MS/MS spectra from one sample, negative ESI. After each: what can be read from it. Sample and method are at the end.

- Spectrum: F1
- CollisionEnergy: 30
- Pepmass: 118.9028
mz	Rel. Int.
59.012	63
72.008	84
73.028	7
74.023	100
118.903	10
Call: Unknown. Elutes at 5.5 min.

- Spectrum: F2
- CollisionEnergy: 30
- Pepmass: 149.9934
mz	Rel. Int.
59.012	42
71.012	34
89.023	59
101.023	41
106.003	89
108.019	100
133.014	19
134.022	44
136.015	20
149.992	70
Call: Neutral losses: CO2 to 106.003. Small ions: 89.023 C3H5O3-, 71.012 C3H3O2-, 59.012 C2H3O2-. Possible markers: 89.023 (lactate). Elutes at 5.5 min.

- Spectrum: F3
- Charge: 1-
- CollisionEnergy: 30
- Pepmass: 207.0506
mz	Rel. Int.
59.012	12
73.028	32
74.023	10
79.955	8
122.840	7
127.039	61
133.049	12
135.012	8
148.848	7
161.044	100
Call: The ion is C7H11O7-. This scan alone may not settle the call. Estimated probability 0.98. Elutes at 5.5 min.
Peak assignments: 59.012 C2H3O2- (C5H8O5 lost); 73.028 C3H5O2- (C4H6O5 lost); 127.039 C6H7O3- (CH4O4 lost); 133.049 C5H9O4- (C2H2O3 lost); 161.044 C6H9O5- (CH2O2 lost)

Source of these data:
Organism or sample type: Mus musculus
Mass spectrometer: Thermo Q Exactive Orbitrap
Sample metadata: material: kidney; treatment: unilateral ischemia-reperfusion (UIR); time: day 21 after surgery; strain: C57BL/6; method: negative mode; surgery: UIR
Project: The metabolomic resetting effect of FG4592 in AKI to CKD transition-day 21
